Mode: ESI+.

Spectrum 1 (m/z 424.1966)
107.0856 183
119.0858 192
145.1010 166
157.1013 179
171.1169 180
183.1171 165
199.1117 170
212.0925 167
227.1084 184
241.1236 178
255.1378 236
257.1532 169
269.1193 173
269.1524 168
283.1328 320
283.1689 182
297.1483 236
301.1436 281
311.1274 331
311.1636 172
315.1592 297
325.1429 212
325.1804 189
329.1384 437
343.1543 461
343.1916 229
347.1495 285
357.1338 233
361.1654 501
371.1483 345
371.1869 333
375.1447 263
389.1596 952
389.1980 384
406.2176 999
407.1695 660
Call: C21H30NO8+; most likely C21H26O8 as [M+NH4]+. No structure assigned. (p = 0.92). Eluted at 387 s.
Fragment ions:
  m/z 407.1695 C21H27O8+ (NH3 lost)
  m/z 389.1596 C21H25O7+ (H2O + NH3 lost)
  m/z 375.1447 C20H23O7+ (CH7NO lost)
  m/z 371.1483 C21H23O6+ (2 H2O + NH3 lost)
  m/z 361.1654 C20H25O6+ (CH5NO2 lost)
  m/z 357.1338 C20H21O6+ (CH9NO2 lost)
  m/z 347.1495 C19H23O6+ (C2H7NO2 lost)
  m/z 343.1543 C20H23O5+ (CH7NO3 lost)
  m/z 329.1384 C19H21O5+ (C2H9NO3 lost)
  m/z 325.1429 C20H21O4+ (CH9NO4 lost)
  m/z 315.1592 C19H23O4+
  m/z 311.1636 C20H23O3+
  m/z 311.1274 C19H19O4+
  m/z 301.1436 C18H21O4+
  m/z 297.1483 C19H21O3+
  m/z 283.1689 C19H23O2+
  m/z 283.1328 C18H19O3+
  m/z 257.1532 C17H21O2+
  m/z 255.1378 C17H19O2+
  m/z 212.0925 C10H14NO4+
  m/z 199.1117 C14H15O+
  m/z 183.1171 C14H15+
  m/z 171.1169 C13H15+
  m/z 157.1013 C12H13+
  m/z 145.1010 C11H13+
  m/z 119.0858 C9H11+
  m/z 107.0856 C8H11+

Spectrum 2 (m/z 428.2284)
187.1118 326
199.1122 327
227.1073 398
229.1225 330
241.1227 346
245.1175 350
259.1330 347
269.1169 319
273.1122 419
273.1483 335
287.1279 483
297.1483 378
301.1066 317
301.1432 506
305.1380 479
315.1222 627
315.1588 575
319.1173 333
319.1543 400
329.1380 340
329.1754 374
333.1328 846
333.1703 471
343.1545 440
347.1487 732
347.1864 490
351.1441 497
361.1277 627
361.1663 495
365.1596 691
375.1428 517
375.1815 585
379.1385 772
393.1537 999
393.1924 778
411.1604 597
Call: C21H34NO8+; most likely C21H30O8 as [M+NH4]+. No structure assigned. (p = 0.96). Eluted at 387 s.
Fragment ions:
  m/z 393.1924 C21H29O7+ (H2O + NH3 lost)
  m/z 375.1815 C21H27O6+ (2 H2O + NH3 lost)
  m/z 365.1596 C19H25O7+ (C2H9NO lost)
  m/z 351.1441 C18H23O7+ (C3H11NO lost)
  m/z 347.1864 C20H27O5+ (CH7NO3 lost)
  m/z 347.1487 C19H23O6+ (C2H11NO2 lost)
  m/z 343.1545 C20H23O5+ (CH11NO3 lost)
  m/z 333.1703 C19H25O5+ (C2H9NO3 lost)
  m/z 333.1328 C18H21O6+ (C3H13NO2 lost)
  m/z 329.1754 C20H25O4+ (CH9NO4 lost)
  m/z 329.1380 C19H21O5+ (C2H13NO3 lost)
  m/z 319.1543 C18H23O5+
  m/z 315.1588 C19H23O4+
  m/z 315.1222 C18H19O5+
  m/z 301.1432 C18H21O4+
  m/z 297.1483 C19H21O3+
  m/z 229.1225 C15H17O2+
  m/z 227.1073 C15H15O2+
  m/z 199.1122 C14H15O+
  m/z 187.1118 C13H15O+

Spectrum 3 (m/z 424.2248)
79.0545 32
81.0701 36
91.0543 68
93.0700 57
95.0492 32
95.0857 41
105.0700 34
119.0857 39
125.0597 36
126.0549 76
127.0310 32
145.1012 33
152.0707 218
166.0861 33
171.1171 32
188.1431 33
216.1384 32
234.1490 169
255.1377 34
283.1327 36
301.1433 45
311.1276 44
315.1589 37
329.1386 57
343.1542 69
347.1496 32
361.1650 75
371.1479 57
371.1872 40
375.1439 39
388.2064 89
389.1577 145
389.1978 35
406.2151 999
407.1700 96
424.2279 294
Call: C23H35ClNO4+; most likely C23H34ClNO4 as [M+H]+. No structure assigned. A better scan would help confirm this. (p = 0.80). Eluted at 371 s.
Fragment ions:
  m/z 424.2279 precursor
  m/z 406.2151 C23H33ClNO3+ (H2O lost)
  m/z 234.1490 C14H20NO2+
  m/z 152.0707 C8H10NO2+
  m/z 126.0549 C6H8NO2+
  m/z 95.0857 C7H11+
  m/z 93.0700 C7H9+
  m/z 91.0543 C7H7+

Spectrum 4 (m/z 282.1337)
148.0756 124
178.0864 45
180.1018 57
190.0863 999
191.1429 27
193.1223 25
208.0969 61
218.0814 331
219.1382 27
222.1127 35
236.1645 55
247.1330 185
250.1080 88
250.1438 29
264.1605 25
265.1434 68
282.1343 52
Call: C14H20NO5+; most likely C14H19NO5 as [M+H]+. No structure assigned. (p = 0.90). Eluted at 389 s.
Fragment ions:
  m/z 282.1343 precursor
  m/z 250.1080 C13H16NO4+ (CH4O lost)
  m/z 218.0814 C12H12NO3+ (C2H8O2 lost)
  m/z 208.0969 C11H14NO3+ (C3H6O2 lost)
  m/z 190.0863 C11H12NO2+ (C3H8O3 lost)
  m/z 180.1018 C10H14NO2+
  m/z 178.0864 C10H12NO2+
  m/z 148.0756 C9H10NO+

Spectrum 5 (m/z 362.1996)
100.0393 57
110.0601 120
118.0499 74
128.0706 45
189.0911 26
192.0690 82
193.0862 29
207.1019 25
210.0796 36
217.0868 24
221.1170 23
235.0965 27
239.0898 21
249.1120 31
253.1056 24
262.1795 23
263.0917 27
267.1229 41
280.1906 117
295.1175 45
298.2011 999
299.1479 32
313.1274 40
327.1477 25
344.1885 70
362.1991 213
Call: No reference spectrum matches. Candidate ion formulas, none certain: C17H32NO5S+, score 0.86. If right, neutral C17H31NO5S, [M+H]+. Assuming C17H32NO5S+: fragment formulas: 344.1885 C17H30NO4S+, 298.2011 C16H28NO4+, 280.1906 C16H26NO3+, 192.0690 C7H14NO3S+, 128.0706 C6H10NO2+, 118.0499 C4H8NO3+, 110.0601 C6H8NO+, 100.0393 C4H6NO2+. Eluted at 372 s.

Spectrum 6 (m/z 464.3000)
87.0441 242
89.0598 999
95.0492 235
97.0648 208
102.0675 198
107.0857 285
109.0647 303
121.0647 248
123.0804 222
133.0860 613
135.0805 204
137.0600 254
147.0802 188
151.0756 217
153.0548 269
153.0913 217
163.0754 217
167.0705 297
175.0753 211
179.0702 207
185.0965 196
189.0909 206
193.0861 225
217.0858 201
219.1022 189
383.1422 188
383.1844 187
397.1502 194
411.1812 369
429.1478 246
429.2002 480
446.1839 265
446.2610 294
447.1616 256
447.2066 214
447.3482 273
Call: Best ion formula, uncertain: C26H42NO6+. (p = 0.66). Eluted at 366 s.
Fragment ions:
  m/z 219.1022 C13H15O3+
  m/z 217.0858 C13H13O3+
  m/z 193.0861 C11H13O3+
  m/z 189.0909 C12H13O2+
  m/z 185.0965 C13H13O+
  m/z 179.0702 C10H11O3+
  m/z 175.0753 C11H11O2+
  m/z 167.0705 C9H11O3+
  m/z 163.0754 C10H11O2+
  m/z 153.0913 C9H13O2+
  m/z 153.0548 C8H9O3+
  m/z 151.0756 C9H11O2+
  m/z 147.0802 C10H11O+
  m/z 137.0600 C8H9O2+
  m/z 135.0805 C9H11O+
  m/z 123.0804 C8H11O+
  m/z 121.0647 C8H9O+
  m/z 109.0647 C7H9O+
  m/z 107.0857 C8H11+
  m/z 97.0648 C6H9O+
  m/z 95.0492 C6H7O+
  m/z 87.0441 C4H7O2+
Candidates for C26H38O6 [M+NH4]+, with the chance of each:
  Hydrocortisone valerate, CCCCC(=O)OC1(C(=O)CO)CCC2C3CCC4=CC(=O)CCC4(C)C3C(O)CC21C (26%)
  not listed (74%)

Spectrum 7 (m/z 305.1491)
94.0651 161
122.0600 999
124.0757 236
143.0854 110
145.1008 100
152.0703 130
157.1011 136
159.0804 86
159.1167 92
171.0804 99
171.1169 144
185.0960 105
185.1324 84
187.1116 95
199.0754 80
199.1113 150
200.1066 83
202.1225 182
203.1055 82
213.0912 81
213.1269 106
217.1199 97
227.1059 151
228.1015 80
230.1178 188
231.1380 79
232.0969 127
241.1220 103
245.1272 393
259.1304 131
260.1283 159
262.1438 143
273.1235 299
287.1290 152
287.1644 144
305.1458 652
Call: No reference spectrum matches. No confident formula. Losses from the precursor: CH4O to 273.1235, CH3NO to 260.1283, C2H4O2 to 245.1272, C2H5NO2 to 230.1178. Low-mass fragments fit 171.1169 C13H15+, 159.1167 C12H15+, 157.1011 C12H13+, 152.0703 C8H10NO2+, 145.1008 C11H13+, 143.0854 C11H11+, 124.0757 C7H10NO+, 122.0600 C7H8NO+, 94.0651 C6H8N+. Eluted at 335 s.

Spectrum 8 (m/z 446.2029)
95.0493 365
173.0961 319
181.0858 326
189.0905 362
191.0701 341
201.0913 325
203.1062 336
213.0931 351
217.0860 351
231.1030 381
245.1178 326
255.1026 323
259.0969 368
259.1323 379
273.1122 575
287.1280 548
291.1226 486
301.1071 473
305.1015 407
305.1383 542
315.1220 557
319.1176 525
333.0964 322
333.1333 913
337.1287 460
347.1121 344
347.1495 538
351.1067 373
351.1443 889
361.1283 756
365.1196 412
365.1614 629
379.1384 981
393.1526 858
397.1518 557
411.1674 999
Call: The ion is C20H32NO10+. (p = 0.99). Eluted at 347 s.
Fragment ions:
  m/z 379.1384 C19H23O8+ (CH9NO2 lost)
  m/z 361.1283 C19H21O7+ (CH11NO3 lost)
  m/z 351.1443 C18H23O7+ (C2H9NO3 lost)
  m/z 351.1067 C17H19O8+ (C3H13NO2 lost)
  m/z 347.1495 C19H23O6+ (CH9NO4 lost)
  m/z 347.1121 C18H19O7+ (C2H13NO3 lost)
  m/z 337.1287 C17H21O7+
  m/z 333.1333 C18H21O6+
  m/z 333.0964 C17H17O7+
  m/z 319.1176 C17H19O6+
  m/z 315.1220 C18H19O5+
  m/z 305.1383 C17H21O5+
  m/z 301.1071 C17H17O5+
  m/z 287.1280 C17H19O4+
  m/z 245.1178 C15H17O3+
  m/z 217.0860 C13H13O3+
  m/z 203.1062 C13H15O2+
  m/z 201.0913 C13H13O2+
  m/z 191.0701 C11H11O3+
  m/z 189.0905 C12H13O2+
  m/z 181.0858 C10H13O3+
  m/z 173.0961 C12H13O+
  m/z 95.0493 C6H7O+

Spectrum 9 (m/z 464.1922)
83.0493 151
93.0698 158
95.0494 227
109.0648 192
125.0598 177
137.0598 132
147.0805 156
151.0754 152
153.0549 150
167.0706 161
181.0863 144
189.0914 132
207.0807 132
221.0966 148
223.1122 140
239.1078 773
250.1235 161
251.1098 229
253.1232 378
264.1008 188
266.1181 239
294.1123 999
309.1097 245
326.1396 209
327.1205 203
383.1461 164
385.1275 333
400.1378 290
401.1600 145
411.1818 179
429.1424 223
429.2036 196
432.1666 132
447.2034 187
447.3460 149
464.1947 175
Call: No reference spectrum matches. No confident formula. Losses from the precursor: CH4O to 432.1666. Low-mass fragments fit 167.0706 C9H11O3+, 153.0549 C8H9O3+, 125.0598 C7H9O2+, 109.0648 C7H9O+, 95.0494 C6H7O+, 93.0698 C7H9+, 83.0493 C5H7O+. Eluted at 360 s.

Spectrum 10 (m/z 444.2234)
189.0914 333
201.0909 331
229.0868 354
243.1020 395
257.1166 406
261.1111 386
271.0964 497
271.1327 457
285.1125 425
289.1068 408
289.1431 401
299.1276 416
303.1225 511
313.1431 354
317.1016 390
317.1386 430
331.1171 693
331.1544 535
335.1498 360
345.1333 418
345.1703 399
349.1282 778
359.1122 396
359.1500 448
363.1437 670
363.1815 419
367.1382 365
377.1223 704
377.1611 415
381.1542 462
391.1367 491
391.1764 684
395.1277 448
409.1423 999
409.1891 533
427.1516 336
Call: C21H34NO9+; most likely C21H30O9 as [M+NH4]+. No structure assigned. (p = 0.86). Eluted at 357 s.
Fragment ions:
  m/z 391.1764 C21H27O7+ (2 H2O + NH3 lost)
  m/z 381.1542 C19H25O8+ (C2H9NO lost)
  m/z 367.1382 C18H23O8+ (C3H11NO lost)
  m/z 363.1815 C20H27O6+ (CH7NO3 lost)
  m/z 363.1437 C19H23O7+ (C2H11NO2 lost)
  m/z 359.1500 C20H23O6+ (CH11NO3 lost)
  m/z 349.1282 C18H21O7+ (C3H13NO2 lost)
  m/z 345.1703 C20H25O5+ (CH9NO4 lost)
  m/z 345.1333 C19H21O6+ (C2H13NO3 lost)
  m/z 335.1498 C18H23O6+
  m/z 331.1544 C19H23O5+
  m/z 331.1171 C18H19O6+
  m/z 317.1386 C18H21O5+
  m/z 313.1431 C19H21O4+
  m/z 299.1276 C18H19O4+
  m/z 243.1020 C15H15O3+
  m/z 229.0868 C14H13O3+
  m/z 201.0909 C13H13O2+
  m/z 189.0914 C12H13O2+

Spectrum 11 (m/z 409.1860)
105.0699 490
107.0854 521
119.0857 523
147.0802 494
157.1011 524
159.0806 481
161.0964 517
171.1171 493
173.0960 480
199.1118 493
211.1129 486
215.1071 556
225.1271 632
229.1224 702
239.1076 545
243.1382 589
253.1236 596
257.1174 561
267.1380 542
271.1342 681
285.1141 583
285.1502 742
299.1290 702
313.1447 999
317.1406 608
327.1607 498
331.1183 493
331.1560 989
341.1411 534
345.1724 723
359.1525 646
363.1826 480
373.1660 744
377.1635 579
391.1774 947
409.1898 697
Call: C21H29O8+; most likely C21H28O8 as [M+H]+. No structure assigned. A better scan would help confirm this. (p = 0.91). Eluted at 373 s.
Fragment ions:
  m/z 409.1898 precursor
  m/z 373.1660 C21H25O6+ (2 H2O lost)
  m/z 331.1183 C18H19O6+ (C3H10O2 lost)
  m/z 313.1447 C19H21O4+ (C2H8O4 lost)
  m/z 299.1290 C18H19O4+
  m/z 267.1380 C18H19O2+
  m/z 257.1174 C16H17O3+
  m/z 243.1382 C16H19O2+
  m/z 229.1224 C15H17O2+
  m/z 225.1271 C16H17O+
  m/z 215.1071 C14H15O2+
  m/z 199.1118 C14H15O+
  m/z 173.0960 C12H13O+
  m/z 171.1171 C13H15+
  m/z 161.0964 C11H13O+
  m/z 159.0806 C11H11O+
  m/z 157.1011 C12H13+
  m/z 147.0802 C10H11O+
  m/z 119.0857 C9H11+
  m/z 107.0854 C8H11+
  m/z 105.0699 C8H9+

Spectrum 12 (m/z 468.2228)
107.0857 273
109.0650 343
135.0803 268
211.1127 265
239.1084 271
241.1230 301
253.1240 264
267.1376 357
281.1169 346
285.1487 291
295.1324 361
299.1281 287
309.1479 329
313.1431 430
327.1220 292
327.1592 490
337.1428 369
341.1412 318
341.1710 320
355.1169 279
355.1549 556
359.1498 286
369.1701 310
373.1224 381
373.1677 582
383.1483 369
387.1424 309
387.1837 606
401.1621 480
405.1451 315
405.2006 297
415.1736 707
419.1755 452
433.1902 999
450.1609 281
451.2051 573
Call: The ion is C23H34NO9+. Eluted at 380 s.

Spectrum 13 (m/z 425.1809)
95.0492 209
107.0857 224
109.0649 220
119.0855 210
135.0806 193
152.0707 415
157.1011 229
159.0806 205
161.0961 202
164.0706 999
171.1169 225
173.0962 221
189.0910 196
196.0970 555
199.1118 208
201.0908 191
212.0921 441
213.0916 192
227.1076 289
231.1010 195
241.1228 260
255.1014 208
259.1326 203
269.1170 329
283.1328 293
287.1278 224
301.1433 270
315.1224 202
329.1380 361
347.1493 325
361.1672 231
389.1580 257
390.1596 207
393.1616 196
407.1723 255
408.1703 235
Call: Best ion formula, uncertain: C21H29O9+. (p = 0.59). Eluted at 353 s.
Fragment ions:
  m/z 389.1580 C21H25O7+ (2 H2O lost)
  m/z 347.1493 C19H23O6+ (C2H6O3 lost)
  m/z 329.1380 C19H21O5+ (C2H8O4 lost)
  m/z 315.1224 C18H19O5+
  m/z 301.1433 C18H21O4+
  m/z 287.1278 C17H19O4+
  m/z 283.1328 C18H19O3+
  m/z 259.1326 C16H19O3+
  m/z 241.1228 C16H17O2+
  m/z 231.1010 C14H15O3+
  m/z 227.1076 C15H15O2+
  m/z 213.0916 C14H13O2+
  m/z 201.0908 C13H13O2+
  m/z 199.1118 C14H15O+
  m/z 189.0910 C12H13O2+
  m/z 173.0962 C12H13O+
  m/z 171.1169 C13H15+
  m/z 161.0961 C11H13O+
  m/z 159.0806 C11H11O+
  m/z 157.1011 C12H13+
  m/z 135.0806 C9H11O+
  m/z 119.0855 C9H11+
  m/z 109.0649 C7H9O+
  m/z 107.0857 C8H11+
  m/z 95.0492 C6H7O+

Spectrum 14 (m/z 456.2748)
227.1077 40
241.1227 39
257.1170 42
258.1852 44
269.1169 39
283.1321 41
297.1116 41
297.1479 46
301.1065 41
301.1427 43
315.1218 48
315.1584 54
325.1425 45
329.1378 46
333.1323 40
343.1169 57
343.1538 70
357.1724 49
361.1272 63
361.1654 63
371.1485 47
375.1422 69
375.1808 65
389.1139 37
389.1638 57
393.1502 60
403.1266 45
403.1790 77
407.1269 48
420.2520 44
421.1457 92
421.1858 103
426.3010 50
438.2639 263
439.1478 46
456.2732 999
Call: Best ion formula, uncertain: C27H38NO5+. Eluted at 358 s.

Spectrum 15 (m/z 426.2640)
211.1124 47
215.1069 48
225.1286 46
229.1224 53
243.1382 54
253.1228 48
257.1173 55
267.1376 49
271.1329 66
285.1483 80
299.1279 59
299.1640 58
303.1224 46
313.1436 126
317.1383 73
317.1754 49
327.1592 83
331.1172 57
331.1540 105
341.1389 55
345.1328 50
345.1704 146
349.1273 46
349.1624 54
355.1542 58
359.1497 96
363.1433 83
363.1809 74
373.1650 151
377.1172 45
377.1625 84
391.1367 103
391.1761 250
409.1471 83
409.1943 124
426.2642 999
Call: The ion is C26H36NO4+. A better scan would help confirm this. Eluted at 374 s.

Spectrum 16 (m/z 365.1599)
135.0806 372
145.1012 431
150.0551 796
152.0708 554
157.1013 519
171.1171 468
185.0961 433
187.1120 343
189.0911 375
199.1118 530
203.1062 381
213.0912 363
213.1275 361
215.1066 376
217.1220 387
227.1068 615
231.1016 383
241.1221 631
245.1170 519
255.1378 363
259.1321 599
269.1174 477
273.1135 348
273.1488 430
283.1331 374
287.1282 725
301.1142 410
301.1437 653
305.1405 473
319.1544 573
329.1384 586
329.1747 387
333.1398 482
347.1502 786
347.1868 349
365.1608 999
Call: C19H25O7+; most likely C19H24O7 as [M+H]+. No structure assigned. (p = 0.94). Eluted at 348 s.
Fragment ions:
  m/z 365.1608 precursor
  m/z 347.1502 C19H23O6+ (H2O lost)
  m/z 329.1384 C19H21O5+ (2 H2O lost)
  m/z 319.1544 C18H23O5+ (CH2O2 lost)
  m/z 301.1437 C18H21O4+ (CH2O2 + H2O lost)
  m/z 287.1282 C17H19O4+ (C2H6O3 lost)
  m/z 283.1331 C18H19O3+ (CH6O4 lost)
  m/z 273.1488 C17H21O3+ (C2H4O4 lost)
  m/z 269.1174 C17H17O3+ (C2H8O4 lost)
  m/z 259.1321 C16H19O3+
  m/z 255.1378 C17H19O2+
  m/z 245.1170 C15H17O3+
  m/z 241.1221 C16H17O2+
  m/z 231.1016 C14H15O3+
  m/z 227.1068 C15H15O2+
  m/z 217.1220 C14H17O2+
  m/z 215.1066 C14H15O2+
  m/z 213.1275 C15H17O+
  m/z 213.0912 C14H13O2+
  m/z 203.1062 C13H15O2+
  m/z 199.1118 C14H15O+
  m/z 189.0911 C12H13O2+
  m/z 187.1120 C13H15O+
  m/z 185.0961 C13H13O+
  m/z 171.1171 C13H15+
  m/z 157.1013 C12H13+
  m/z 145.1012 C11H13+
  m/z 135.0806 C9H11O+

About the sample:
Source given for the study: environmental samples
MS platform: Q Exactive
Run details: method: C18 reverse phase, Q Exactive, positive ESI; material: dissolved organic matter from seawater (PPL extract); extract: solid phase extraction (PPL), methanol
Dataset: Lab ETNP 2017 and 2018
Tags: DOM, marine metabolomes
MassIVE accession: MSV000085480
